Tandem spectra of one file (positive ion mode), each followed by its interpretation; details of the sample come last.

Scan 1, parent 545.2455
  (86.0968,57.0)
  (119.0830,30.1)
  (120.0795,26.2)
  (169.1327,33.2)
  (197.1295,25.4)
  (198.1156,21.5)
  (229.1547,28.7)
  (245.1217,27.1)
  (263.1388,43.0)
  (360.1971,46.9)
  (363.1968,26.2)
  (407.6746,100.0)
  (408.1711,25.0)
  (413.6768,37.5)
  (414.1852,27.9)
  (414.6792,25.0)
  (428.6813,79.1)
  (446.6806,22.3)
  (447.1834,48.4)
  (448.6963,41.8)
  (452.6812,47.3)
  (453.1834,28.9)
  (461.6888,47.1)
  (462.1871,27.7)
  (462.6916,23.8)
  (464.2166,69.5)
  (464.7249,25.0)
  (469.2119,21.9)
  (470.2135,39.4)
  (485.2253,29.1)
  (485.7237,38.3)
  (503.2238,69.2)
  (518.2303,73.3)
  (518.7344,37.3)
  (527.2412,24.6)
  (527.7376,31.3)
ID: Precursor loses C2H4O2 to 485.2253, C2H5NO2 to 470.2135. Low-mass fragments fit 86.0968 C5H12N+. Possible markers: 86.0968 (leucine or isoleucine immonium). Eluted at 180 s.

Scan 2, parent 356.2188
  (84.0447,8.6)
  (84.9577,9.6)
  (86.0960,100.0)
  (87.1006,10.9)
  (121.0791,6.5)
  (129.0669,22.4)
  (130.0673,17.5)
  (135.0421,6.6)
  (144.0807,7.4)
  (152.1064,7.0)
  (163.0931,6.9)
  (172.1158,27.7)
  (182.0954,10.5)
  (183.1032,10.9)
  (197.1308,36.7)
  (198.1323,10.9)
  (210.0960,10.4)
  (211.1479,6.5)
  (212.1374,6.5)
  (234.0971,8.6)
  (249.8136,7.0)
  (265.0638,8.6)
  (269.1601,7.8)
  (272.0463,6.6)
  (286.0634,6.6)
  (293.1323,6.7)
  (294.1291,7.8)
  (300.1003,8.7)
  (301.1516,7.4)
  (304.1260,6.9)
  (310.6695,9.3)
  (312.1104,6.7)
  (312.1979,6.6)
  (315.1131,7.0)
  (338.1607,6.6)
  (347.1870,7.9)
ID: Best ion formula, uncertain: C17H30N3O5+. This scan alone may not settle the call. Eluted at 177 s.

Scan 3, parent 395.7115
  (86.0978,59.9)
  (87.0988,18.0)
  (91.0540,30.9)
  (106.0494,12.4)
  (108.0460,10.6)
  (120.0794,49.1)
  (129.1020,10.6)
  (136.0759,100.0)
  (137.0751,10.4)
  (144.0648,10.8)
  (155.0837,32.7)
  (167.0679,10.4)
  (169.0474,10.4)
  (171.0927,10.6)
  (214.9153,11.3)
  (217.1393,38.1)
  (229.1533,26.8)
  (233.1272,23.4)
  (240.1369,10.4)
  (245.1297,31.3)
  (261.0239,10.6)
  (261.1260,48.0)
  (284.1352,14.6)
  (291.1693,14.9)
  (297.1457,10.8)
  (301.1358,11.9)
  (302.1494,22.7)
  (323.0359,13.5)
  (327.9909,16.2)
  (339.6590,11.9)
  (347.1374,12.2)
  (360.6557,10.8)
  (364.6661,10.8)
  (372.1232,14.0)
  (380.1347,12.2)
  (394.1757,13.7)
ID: Low-mass fragments fit 144.0648 C6H10NO3+, 136.0759 C8H10NO+, 106.0494 C3H8NO3+, 91.0540 C7H7+. Possible markers: 136.0759 (tyrosine immonium), 91.0540 (benzyl or tropylium). Eluted at 177 s.

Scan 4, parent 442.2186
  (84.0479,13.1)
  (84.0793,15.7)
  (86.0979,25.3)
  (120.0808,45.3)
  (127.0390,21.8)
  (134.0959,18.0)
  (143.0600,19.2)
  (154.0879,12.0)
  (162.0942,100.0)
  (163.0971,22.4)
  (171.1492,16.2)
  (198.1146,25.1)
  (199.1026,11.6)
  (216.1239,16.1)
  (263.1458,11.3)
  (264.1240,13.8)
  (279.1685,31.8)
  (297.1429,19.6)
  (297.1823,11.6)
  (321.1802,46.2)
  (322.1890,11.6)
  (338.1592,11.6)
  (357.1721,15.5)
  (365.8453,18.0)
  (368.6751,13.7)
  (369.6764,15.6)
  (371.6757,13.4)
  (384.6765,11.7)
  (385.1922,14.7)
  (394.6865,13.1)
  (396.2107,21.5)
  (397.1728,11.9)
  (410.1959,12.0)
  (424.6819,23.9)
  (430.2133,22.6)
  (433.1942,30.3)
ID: Low-mass fragments fit 143.0600 C9H7N2+, 134.0959 C9H12N+, 120.0808 C8H10N+. Possible markers: 120.0808 (phenylalanine immonium). Eluted at 181 s.

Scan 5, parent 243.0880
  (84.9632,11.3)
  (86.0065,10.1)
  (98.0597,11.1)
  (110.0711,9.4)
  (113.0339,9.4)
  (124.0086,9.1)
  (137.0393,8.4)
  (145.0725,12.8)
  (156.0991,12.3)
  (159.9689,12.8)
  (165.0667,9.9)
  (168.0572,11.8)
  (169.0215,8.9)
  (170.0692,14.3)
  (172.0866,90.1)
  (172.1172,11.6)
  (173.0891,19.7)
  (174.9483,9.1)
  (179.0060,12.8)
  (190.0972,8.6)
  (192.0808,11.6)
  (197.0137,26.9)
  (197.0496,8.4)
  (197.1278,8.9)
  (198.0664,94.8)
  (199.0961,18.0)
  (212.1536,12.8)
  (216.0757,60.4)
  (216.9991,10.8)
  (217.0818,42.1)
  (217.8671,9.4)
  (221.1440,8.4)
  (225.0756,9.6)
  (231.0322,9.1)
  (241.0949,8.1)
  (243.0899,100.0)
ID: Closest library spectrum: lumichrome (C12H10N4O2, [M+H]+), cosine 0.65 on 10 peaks; too weak to name it. Candidate ion formulas, none certain: C12H11N4O2+ 0.25. Precursor loses CH3NO to 198.0664. Low-mass fragments fit 172.0866 C10H10N3+, 113.0339 C4H5N2O2+, 110.0711 C5H8N3+. Eluted at 179 s.

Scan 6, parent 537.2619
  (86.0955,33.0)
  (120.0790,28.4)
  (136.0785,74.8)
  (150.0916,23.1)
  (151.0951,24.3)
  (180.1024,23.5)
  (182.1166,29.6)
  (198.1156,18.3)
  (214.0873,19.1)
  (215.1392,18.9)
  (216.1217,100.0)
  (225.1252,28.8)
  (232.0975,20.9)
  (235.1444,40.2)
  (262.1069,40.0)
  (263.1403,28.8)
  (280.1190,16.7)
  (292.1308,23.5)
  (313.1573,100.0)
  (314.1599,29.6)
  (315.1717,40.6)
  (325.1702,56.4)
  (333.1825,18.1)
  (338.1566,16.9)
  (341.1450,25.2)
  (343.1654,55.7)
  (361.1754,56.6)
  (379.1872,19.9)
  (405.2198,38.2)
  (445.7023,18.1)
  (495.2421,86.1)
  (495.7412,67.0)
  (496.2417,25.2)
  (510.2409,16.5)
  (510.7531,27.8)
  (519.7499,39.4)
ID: Precursor loses C5H8O4 to 405.2198. Low-mass fragments fit 150.0916 C9H12NO+, 86.0955 C5H12N+. Possible markers: 86.0955 (leucine or isoleucine immonium). Eluted at 179 s.

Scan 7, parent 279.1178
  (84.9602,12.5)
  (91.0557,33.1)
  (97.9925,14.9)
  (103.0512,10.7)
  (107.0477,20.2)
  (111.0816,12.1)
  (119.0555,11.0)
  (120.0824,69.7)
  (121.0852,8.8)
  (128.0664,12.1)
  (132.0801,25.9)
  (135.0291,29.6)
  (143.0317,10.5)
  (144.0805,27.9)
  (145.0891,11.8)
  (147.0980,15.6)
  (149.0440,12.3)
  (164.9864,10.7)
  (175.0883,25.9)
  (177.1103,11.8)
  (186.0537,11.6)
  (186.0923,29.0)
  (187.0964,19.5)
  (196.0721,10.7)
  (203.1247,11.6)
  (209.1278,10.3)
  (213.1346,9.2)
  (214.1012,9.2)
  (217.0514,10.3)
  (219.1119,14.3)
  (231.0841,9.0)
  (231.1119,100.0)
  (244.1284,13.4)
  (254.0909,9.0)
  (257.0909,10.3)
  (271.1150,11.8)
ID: Best ion formula, uncertain: C14H19N2O2S+. This scan alone may not settle the call. Eluted at 178 s.

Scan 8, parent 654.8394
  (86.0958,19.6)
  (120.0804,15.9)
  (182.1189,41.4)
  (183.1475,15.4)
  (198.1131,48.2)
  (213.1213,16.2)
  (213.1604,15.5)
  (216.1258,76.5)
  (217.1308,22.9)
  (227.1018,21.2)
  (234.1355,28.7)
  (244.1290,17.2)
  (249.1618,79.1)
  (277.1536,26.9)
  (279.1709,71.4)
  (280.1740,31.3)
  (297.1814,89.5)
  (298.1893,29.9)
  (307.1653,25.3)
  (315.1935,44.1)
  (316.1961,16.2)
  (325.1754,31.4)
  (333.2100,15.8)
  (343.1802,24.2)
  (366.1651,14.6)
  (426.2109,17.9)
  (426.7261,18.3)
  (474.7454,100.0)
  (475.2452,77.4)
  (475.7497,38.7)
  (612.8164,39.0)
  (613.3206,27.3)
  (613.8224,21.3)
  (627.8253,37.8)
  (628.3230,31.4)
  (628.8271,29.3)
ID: Low-mass fragments fit 120.0804 C8H10N+, 86.0958 C5H12N+. Possible markers: 120.0804 (phenylalanine immonium), 86.0958 (leucine or isoleucine immonium). Eluted at 180 s.

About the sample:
Source given for the study: multiple bacteria species
MS platform: maXis
Study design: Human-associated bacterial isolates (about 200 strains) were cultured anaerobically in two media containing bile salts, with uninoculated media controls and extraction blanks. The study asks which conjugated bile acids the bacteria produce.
Extract: methanol
Time: 72 h anaerobic incubation
Strain: Peptostreptococcaceae sp. AS15
Material: bacterial culture
Medium: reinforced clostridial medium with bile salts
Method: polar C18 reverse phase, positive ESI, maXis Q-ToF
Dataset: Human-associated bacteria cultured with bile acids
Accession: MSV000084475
